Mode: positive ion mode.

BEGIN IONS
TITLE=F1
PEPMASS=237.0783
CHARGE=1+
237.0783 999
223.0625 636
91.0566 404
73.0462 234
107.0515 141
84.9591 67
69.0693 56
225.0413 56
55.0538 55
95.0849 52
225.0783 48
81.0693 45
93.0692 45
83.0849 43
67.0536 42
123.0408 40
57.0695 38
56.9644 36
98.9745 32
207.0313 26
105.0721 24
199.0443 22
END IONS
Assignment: Likely siloxane background ion. Eluted at 11.2 min.

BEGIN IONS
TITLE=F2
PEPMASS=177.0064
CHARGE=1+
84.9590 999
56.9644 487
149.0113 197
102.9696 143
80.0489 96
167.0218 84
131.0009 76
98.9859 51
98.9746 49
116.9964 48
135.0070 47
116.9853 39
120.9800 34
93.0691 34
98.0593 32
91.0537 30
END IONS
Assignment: Likely calcium adduct ion: CaC4H9O5+. Eluted at 11.3 min.

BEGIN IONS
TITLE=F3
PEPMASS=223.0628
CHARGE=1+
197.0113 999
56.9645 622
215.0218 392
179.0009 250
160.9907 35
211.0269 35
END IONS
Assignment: Likely calcium adduct ion: CaC10H15O3+. Eluted at 11.2 min.

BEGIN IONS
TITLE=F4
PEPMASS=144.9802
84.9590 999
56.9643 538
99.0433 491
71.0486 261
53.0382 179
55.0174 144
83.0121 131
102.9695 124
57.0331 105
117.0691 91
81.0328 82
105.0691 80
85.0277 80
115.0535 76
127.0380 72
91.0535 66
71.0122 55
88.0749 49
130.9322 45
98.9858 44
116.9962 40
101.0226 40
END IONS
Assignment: Precursor loses C2H2O to 102.9695, C2H4O2 to 84.9590. Fragments with one fitting formula: 83.0121 C4H3O2+. Eluted at 11.2 min.

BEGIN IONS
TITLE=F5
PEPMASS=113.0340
70.0282 999 C3H4NO+ (HNCO lost)
113.0338 815 precursor
96.0073 631 C4H2NO2+ (NH3 lost)
95.0233 76 C4H3N2O+ (H2O lost)
67.0537 65
56.9644 60
68.0126 54 C3H2NO+ (CH3NO lost)
69.0442 40
62.9286 33
71.0486 32
END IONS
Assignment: [M+H]+ of C4H4N2O2; best candidate, uncertain: Uracil, O=c1cc[nH]c(=O)[nH]1. Likely class: Diazines. Eluted at 11.2 min.
Ranked candidates for C4H4N2O2 [M+H]+: Uracil, O=c1cc[nH]c(=O)[nH]1, p=0.61; none of these, p=0.39

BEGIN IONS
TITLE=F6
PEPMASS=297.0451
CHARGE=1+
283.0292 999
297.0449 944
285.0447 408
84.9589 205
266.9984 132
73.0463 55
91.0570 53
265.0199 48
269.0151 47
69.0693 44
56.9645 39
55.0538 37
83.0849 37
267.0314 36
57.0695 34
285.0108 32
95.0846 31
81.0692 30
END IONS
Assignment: Formula candidates: C13H14ClN2O2S+ (score 0.31, explains 60%). Eluted at 11.3 min.

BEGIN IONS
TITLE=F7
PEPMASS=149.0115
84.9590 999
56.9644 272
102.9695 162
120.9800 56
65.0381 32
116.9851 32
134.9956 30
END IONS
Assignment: Likely calcium adduct ion: CaC3H9O4+. Eluted at 11.2 min.

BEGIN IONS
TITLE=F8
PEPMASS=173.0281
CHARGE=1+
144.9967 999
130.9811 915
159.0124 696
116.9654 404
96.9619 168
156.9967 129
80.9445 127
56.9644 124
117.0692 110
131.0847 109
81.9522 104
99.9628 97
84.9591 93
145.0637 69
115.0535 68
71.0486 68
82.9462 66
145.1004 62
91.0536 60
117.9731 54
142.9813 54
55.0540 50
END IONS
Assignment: Likely inorganic or metal-containing ion. A better scan would help confirm this. Eluted at 11.3 min.

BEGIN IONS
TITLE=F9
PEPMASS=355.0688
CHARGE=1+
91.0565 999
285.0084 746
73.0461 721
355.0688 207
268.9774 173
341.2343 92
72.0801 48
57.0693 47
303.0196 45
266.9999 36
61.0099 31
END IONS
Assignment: Likely siloxane background ion. Eluted at 11.2 min.

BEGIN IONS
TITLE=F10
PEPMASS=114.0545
114.0542 999 precursor
68.0489 865 C4H6N+ (CH2O2 lost)
70.0645 538 C4H8N+ (CO2 lost)
86.0706 398
84.0801 366
69.0692 223
72.0438 214 C3H6NO+ (C2H2O lost)
86.0592 214 C4H8NO+ (CO lost)
55.0175 196 C3H3O+ (C2H5NO lost)
56.0490 175 C3H6N+ (C2H2O2 lost)
71.0316 173
55.0538 171 C4H7+ (CHNO2 lost)
96.0800 167
71.0486 161 C4H7O+ (HNCO lost)
79.0536 161
82.0280 141 C4H4NO+ (CH4O lost)
58.0646 111 C3H8N+ (C2O2 lost)
97.0106 109
69.0330 101 C4H5O+ (CH3NO lost)
70.0281 94 C3H4NO+ (C2H4O lost)
96.0436 87 C5H6NO+ (H2O lost)
54.0334 68 C3H4N+ (C2H4O2 lost)
END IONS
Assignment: Likely formula C5H7NO2 ([M+H]+, ion C5H8NO2+). Eluted at 11.2 min.

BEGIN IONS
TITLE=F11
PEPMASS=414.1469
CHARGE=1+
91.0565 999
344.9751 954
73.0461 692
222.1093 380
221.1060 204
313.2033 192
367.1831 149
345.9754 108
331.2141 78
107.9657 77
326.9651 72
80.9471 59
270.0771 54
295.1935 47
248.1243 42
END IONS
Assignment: Ion formula C21H24N3O4S+; adduct and structure open. A better scan would help confirm this. Some main peaks are unassigned, so the spectrum may be mixed. Eluted at 11.2 min.

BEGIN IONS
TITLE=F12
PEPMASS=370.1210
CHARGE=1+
176.0811 999 C9H10N3O+
91.0566 339 C4H11S+
148.0497 313 C7H6N3O+
73.0462 213
359.0279 179
286.0096 135
148.0864 75 C8H10N3+
285.0084 66
107.0515 64 C4H11OS+
285.0680 43 C15H13N2O2S+ (C4H7NO lost)
342.9963 36
61.0101 33
74.0457 31
92.0560 31
END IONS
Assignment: Likely formula C19H19N3O3S ([M+H]+, ion C19H20N3O3S+). Likely class: Benzothiazepines. A better scan would help confirm this. Eluted at 11.3 min.
Ranked candidates for C19H19N3O3S [M+H]+: O=C(O)CN1CCN(C2=Nc3ccccc3S(=O)c3ccccc32)CC1 (in silico), p=0.20; none of these, p=0.80

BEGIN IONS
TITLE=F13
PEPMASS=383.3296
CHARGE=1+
383.3293 999 precursor
81.0691 362 C6H9+
95.0846 132 C7H11+
57.0693 104 C4H9+
109.1001 82 C8H13+
83.0847 65 C6H11+
157.0998 65 C12H13+
135.1160 61 C10H15+
107.0486 60 C7H7O+
107.0848 54 C8H11+
247.2408 54 C18H31+
175.1109 54 C12H15O+
327.0791 51
93.0692 51 C7H9+
135.0020 50
161.0941 43 C11H13O+
69.0693 40 C5H9+
163.1467 40 C12H19+
55.0537 36 C4H7+
107.9659 35
79.0538 35 C6H7+
85.1003 35 C6H13+
END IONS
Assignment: Tentatively 3,5-cholestadien-7-one, CC(C)CCCC(C)C1CCC2C3C(=O)C=C4C=CCCC4(C)C3CCC12C or a related isomer (C27H42O, [M+H]+). Likely class: Steroids and steroid derivatives. Eluted at 11.2 min.
Ranked candidates for C27H42O [M+H]+: 3,5-cholestadien-7-one, CC(C)CCCC(C)C1CCC2C3C(=O)C=C4C=CCCC4(C)C3CCC12C, p=0.41; CC(C)CCCC(C)C1CCC2C3=CC=C4CC(=O)CCC4(C)C3CCC21C, p=0.20; CC(C)CCCC(C)C1CCC2C3=CC(=O)C4CC=CCC4(C)C3CCC21C, p=0.06; none of these, p=0.33

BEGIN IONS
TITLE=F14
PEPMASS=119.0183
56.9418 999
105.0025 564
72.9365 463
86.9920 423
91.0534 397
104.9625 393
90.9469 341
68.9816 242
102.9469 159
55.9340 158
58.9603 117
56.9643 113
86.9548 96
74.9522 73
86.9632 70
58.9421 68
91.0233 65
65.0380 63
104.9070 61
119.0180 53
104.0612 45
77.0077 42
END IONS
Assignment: Likely inorganic or metal-containing ion. Eluted at 11.2 min.

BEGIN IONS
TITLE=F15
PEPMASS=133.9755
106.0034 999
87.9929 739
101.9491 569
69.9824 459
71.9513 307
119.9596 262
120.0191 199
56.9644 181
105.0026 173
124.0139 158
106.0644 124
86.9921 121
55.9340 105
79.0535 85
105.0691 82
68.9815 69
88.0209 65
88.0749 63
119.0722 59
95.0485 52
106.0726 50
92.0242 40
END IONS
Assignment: Precursor loses CH4O to 101.9491. Eluted at 11.2 min.

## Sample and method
Species: Homo sapiens
Acquired on: Orbitrap Fusion Lumos
Study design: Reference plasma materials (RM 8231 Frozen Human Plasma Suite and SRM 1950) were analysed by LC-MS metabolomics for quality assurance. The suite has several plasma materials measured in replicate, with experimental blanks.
Material: plasma (NIST SRM 1950)
Extract: cold ethanol protein precipitation
Method: C18 HSS T3, positive mode
Study: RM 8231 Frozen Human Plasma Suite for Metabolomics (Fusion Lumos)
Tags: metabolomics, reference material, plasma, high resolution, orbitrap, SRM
